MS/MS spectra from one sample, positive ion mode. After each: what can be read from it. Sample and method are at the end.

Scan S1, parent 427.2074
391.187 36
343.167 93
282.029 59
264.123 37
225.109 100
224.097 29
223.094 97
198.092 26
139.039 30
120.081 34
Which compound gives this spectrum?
Neutral losses: 2 H2O to 391.187. Eluted at 1.7 min.

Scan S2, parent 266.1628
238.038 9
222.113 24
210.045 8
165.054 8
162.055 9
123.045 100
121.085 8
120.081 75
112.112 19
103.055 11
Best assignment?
Low-mass fragments fit 112.112 C7H14N+. Eluted at 1.7 min.

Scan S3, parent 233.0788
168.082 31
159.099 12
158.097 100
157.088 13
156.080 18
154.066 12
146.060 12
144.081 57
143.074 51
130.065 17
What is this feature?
The ion is C11H14NaO4+. This ion alone may not settle the call. Some main peaks are unassigned, so the spectrum may be mixed. Eluted at 1.8 min.

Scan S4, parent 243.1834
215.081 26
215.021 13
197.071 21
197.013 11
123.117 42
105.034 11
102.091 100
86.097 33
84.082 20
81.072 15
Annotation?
Low-mass fragments fit 86.097 C5H12N+, 84.082 C5H10N+. Often a marker: 86.097 (leucine or isoleucine immonium), 84.082 (lysine or pipecolate immonium); isomers are possible. Eluted at 1.9 min.

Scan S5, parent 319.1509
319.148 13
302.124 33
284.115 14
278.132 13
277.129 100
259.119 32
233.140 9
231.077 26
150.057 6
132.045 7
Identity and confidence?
Likely metal adduct ion. Confidence 0.59. Eluted at 1.9 min.

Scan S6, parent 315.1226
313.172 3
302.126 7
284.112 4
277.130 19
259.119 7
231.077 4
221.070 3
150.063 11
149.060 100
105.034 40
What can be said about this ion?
[M+H]+ of C18H18O5; best candidate, uncertain: Diethylene glycol dibenzoate, O=C(OCCOCCOC(=O)c1ccccc1)c1ccccc1. This scan alone may not settle the call. Confidence 0.55. Eluted at 1.9 min.
Fragment ions: 149.060 C9H9O2+ | 105.034 C7H5O+
Structure candidates for C18H18O5 [M+H]+, most likely first: Diethylene glycol dibenzoate, O=C(OCCOCCOC(=O)c1ccccc1)c1ccccc1: 0.55 | other: 0.45

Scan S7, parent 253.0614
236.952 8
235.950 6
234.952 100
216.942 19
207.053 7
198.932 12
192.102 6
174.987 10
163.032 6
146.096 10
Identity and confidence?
Likely iron adduct ion: FeC8H18N2O2Na+. Confidence 0.56. Eluted at 2.0 min.

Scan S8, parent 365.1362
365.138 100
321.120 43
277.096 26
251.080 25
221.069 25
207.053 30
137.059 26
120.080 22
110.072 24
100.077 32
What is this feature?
Ranked ion formulas (unconfirmed): C17H21N2O7+ (89% of fragment height). Eluted at 2.0 min.

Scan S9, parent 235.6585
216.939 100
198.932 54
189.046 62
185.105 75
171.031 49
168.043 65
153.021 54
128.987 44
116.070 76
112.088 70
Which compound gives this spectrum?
Not annotated. Eluted at 2.1 min.

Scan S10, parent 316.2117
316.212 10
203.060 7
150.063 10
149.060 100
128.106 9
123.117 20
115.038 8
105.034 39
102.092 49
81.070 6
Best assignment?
Likely formula C16H29NO5 ([M+H]+, ion C16H30NO5+). This scan alone may not settle the call. Confidence 0.76. Eluted at 2.2 min.
Fragment ions: 316.212 C16H30NO5+ precursor | 149.060 C9H9O2+ | 128.106 C7H14NO+ | 123.117 C9H15+ | 115.038 C5H7O3+ | 105.034 C7H5O+ | 102.092 C5H12NO+ | 81.070 C6H9+

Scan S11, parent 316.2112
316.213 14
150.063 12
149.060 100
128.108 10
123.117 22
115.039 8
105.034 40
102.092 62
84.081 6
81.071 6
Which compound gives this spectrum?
Likely formula C16H29NO5 ([M+H]+, ion C16H30NO5+). This scan alone may not settle the call. Confidence 0.78. Eluted at 2.2 min.
Fragment ions: 316.213 C16H30NO5+ precursor | 149.060 C9H9O2+ | 128.108 C7H14NO+ | 123.117 C9H15+ | 115.039 C5H7O3+ | 105.034 C7H5O+ | 102.092 C5H12NO+ | 84.081 C5H10N+ | 81.071 C6H9+
Structure candidates for C16H29NO5 [M+H]+, most likely first: COC(=O)CCC(=O)OCCN1C(C)(C)CC(O)CC1(C)C: 0.09 | CC1(C)CC(OC(=O)CCCC(=O)O)CC(C)(C)N1CCO (in silico): 0.03 | other: 0.88

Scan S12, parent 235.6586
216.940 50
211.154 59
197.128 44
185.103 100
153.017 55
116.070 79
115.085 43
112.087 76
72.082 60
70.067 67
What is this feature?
Not annotated. Eluted at 2.2 min.

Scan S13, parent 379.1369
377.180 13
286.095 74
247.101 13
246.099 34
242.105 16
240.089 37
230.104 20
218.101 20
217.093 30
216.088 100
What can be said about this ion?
Likely formula C15H18N6O6 ([M+H]+, ion C15H19N6O6+). Confidence 0.85. Eluted at 2.2 min.
Fragment ions: 286.095 C13H12N5O3+ loss of C2H7NO3
Structure candidates for C15H18N6O6 [M+H]+, most likely first: COC(=O)NC(C(=O)O)C(O)Cc1c(C)nc2n(C)c3nc[nH]c3c(=O)n12 (in silico): 0.22 | other: 0.78

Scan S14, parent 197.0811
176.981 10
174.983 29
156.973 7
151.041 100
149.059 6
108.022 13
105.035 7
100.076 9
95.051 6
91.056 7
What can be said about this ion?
Tentative composition C10H13O4+. Confidence 0.64. Eluted at 2.3 min.
Fragment ions: 151.041 C8H7O3+ loss of C2H6O | 149.059 C9H9O2+ loss of CH4O2 | 105.035 C7H5O+ loss of C3H8O3 | 95.051 C6H7O+ | 91.056 C7H7+
Structure candidates for C10H12O4 [M+H]+, most likely first: Ethyl vanillate, CCOC(=O)c1ccc(O)c(OC)c1: 0.29 | other: 0.71

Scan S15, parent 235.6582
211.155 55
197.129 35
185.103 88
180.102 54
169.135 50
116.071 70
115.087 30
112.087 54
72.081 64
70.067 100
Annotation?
Unknown. Eluted at 2.3 min.

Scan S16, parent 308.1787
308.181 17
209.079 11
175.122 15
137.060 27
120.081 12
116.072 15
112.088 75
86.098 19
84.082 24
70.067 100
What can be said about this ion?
Ranked ion formulas (unconfirmed): C16H26N3OS+ (69% of fragment height). Low-mass fragments fit 116.072 C5H10NO2+, 86.098 C5H12N+, 84.082 C5H10N+, 70.067 C4H8N+. Often a marker: 86.098 (leucine or isoleucine immonium), 84.082 (lysine or pipecolate immonium), 70.067 (proline immonium); isomers are possible. Eluted at 2.3 min.

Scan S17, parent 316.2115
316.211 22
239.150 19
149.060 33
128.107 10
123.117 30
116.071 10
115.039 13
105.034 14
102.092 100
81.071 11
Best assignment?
Likely formula C16H29NO5 ([M+H]+, ion C16H30NO5+). Class: Fatty Acyls. Confidence 0.86. Eluted at 2.3 min.
Fragment ions: 316.211 C16H30NO5+ precursor | 149.060 C9H9O2+ | 128.107 C7H14NO+ | 123.117 C9H15+ | 116.071 C5H10NO2+ | 115.039 C5H7O3+ | 105.034 C7H5O+ | 102.092 C5H12NO+ | 81.071 C6H9+
Structure candidates for C16H29NO5 [M+H]+, most likely first: COC(=O)CCC(=O)OCCN1C(C)(C)CC(O)CC1(C)C: 0.21 | COC(=O)CCC(=O)OC1CC(C)(C)N(CCO)C(C)(C)C1 (in silico): 0.06 | other: 0.73

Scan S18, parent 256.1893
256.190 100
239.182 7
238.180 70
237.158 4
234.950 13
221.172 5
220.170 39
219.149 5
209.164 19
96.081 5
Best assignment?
Likely formula C14H25NO3 ([M+H]+, ion C14H26NO3+). Confidence 0.88. Eluted at 2.4 min.
Fragment ions: 256.190 C14H26NO3+ precursor | 238.180 C14H24NO2+ loss of H2O | 220.170 C14H22NO+ loss of 2 H2O | 96.081 C6H10N+

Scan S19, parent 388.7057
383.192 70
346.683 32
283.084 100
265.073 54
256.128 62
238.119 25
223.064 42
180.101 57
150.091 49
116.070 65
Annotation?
Low-mass fragments fit 116.070 C5H10NO2+. Eluted at 2.4 min.

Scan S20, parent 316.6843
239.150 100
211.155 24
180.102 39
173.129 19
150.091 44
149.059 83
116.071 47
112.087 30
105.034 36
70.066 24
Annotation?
Low-mass fragments fit 116.071 C5H10NO2+, 70.066 C4H8N+. Often a marker: 70.066 (proline immonium); isomers are possible. Eluted at 2.4 min.

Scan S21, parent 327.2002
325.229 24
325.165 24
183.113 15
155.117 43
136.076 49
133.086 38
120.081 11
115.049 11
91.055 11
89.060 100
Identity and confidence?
Low-mass fragments fit 89.060 C4H9O2+. Often a marker: 89.060 (polyethylene glycol unit); isomers are possible. Eluted at 2.6 min.

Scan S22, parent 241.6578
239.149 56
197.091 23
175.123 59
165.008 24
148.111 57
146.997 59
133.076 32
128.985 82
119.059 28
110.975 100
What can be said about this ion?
Not annotated. Eluted at 2.6 min.

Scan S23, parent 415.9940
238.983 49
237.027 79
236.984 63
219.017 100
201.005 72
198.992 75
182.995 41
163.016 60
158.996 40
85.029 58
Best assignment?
Likely metal adduct ion. Confidence 0.57. Eluted at 2.6 min.

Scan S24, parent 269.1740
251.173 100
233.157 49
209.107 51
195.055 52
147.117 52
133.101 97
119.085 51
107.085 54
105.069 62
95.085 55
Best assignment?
No confident match or formula. Eluted at 2.7 min.

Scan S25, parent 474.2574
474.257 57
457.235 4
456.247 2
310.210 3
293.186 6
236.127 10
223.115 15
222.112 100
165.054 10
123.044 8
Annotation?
Likely Di-dihydrocaffeoyl spermidine, O=C(CCc1ccc(O)c(O)c1)NCCCCNCCCNC(=O)CCc1ccc(O)c(O)c1 (C25H35N3O6, [M+H]+). Class: Phenols. Confidence 0.79. Eluted at 2.7 min.
Fragment ions: 474.257 C25H36N3O6+ precursor | 293.186 C16H25N2O3+ | 123.044 C7H7O2+ (*Cc1ccc(O)c(O)c1)
Structure candidates for C25H35N3O6 [M+H]+, most likely first: Di-dihydrocaffeoyl spermidine, O=C(CCc1ccc(O)c(O)c1)NCCCCNCCCNC(=O)CCc1ccc(O)c(O)c1: 0.79 | NCCCCN(CCCNC(=O)CCc1ccc(O)c(O)c1)C(=O)CCc1ccc(O)c(O)c1: 0.06 | NCCCNCCCCN(C(=O)CCc1ccc(O)c(O)c1)C(=O)CCc1ccc(O)c(O)c1: 0.03 | NCCCN(CCCCNC(=O)CCc1ccc(O)c(O)c1)C(=O)CCc1ccc(O)c(O)c1: 0.03 | other: 0.09

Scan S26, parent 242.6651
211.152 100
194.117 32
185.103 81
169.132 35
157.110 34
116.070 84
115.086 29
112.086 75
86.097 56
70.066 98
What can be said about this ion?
No confident match or formula. Eluted at 2.7 min.

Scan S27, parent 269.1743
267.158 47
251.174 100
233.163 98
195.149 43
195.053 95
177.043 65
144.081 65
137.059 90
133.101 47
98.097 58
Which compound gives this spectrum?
Low-mass fragments fit 98.097 C6H12N+. Eluted at 2.7 min.

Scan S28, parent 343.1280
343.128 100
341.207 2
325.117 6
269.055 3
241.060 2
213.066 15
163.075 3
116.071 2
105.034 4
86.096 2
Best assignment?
Ranked ion formulas (unconfirmed): C18H19N2O5+ (88% of fragment height); C19H17F2N2O2+ (92% of fragment height). The first would be C18H18N2O5 as [M+H]+. Assuming C18H19N2O5+: fragments: 325.117 C18H17N2O4+, 269.055 C14H9N2O4+, 241.060 C13H9N2O3+, 213.066 C12H9N2O2+, 163.075 C10H11O2+, 116.071 C5H10NO2+, 105.034 C7H5O+, 86.096 C5H12N+. Neutral losses: H2O to 325.117. Eluted at 2.7 min.

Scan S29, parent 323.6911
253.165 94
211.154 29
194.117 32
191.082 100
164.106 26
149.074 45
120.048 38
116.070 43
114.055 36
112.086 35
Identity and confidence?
Low-mass fragments fit 116.070 C5H10NO2+. Eluted at 2.7 min.

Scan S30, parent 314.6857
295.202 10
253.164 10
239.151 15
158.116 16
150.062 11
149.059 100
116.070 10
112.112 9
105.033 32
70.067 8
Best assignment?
Low-mass fragments fit 112.112 C7H14N+, 70.067 C4H8N+. Eluted at 2.7 min.

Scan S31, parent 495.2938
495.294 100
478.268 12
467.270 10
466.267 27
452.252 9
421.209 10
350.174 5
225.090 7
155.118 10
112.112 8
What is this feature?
Likely formula C28H38N4O4 ([M+H]+, ion C28H39N4O4+). Class: Macrolactams. Confidence 0.75. Eluted at 2.8 min.
Fragment ions: 495.294 C28H39N4O4+ precursor | 478.268 C28H36N3O4+ loss of NH3 | 466.267 C27H36N3O4+ loss of CH3N | 452.252 C26H34N3O4+ loss of C2H5N | 421.209 C25H29N2O4+ loss of C3H10N2 | 350.174 C22H24NO3+ | 155.118 C8H15N2O+ | 112.112 C7H14N+
Structure candidates for C28H38N4O4 [M+H]+, most likely first: O=C1CC2NCCCNCCCCN(CCCN1)C(=O)CCc1ccc(O)c(c1)Oc1ccc2cc1 (in silico): 0.17 | other: 0.83

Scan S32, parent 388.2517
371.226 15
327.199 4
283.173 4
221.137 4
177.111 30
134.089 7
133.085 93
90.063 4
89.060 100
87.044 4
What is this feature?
Likely Octaethylene glycol, OCCOCCOCCOCCOCCOCCOCCOCCO (C16H34O9, [M+NH4]+). Class: Organooxygen compounds. This scan alone may not settle the call. Confidence 0.80. Eluted at 2.8 min.
Fragment ions: 371.226 C16H35O9+ loss of NH3 | 327.199 C14H31O8+ (*OCCOCCOCCOCCOCCOCCOCCO) | 177.111 C8H17O4+ (*CCOCCOCCOCCO) | 133.085 C6H13O3+ (*CCOCCOCCO) | 89.060 C4H9O2+ (*CCOCCO)
Structure candidates for C16H34O9 [M+NH4]+, most likely first: Octaethylene glycol, OCCOCCOCCOCCOCCOCCOCCOCCO: 0.80 | other: 0.20

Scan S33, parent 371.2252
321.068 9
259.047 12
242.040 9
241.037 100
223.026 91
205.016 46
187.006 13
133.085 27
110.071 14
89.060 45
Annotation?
Tentative composition C16H35O9+. Some main peaks are unassigned, so the spectrum may be mixed. Eluted at 2.8 min.

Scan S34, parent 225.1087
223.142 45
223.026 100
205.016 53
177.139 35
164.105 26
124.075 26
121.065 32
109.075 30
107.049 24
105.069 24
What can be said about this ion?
Tentative composition C10H18NaO4+. This scan alone may not settle the call. Some main peaks are unassigned, so the spectrum may be mixed. Eluted at 2.9 min.

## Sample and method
Organism or sample type: Homo sapiens
Mass spectrometer: impact
Method: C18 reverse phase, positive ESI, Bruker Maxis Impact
Material: feces
Extract: methanol-water (1:1)
Clinical group: healthy
Study: SEED Grants - - Fecal
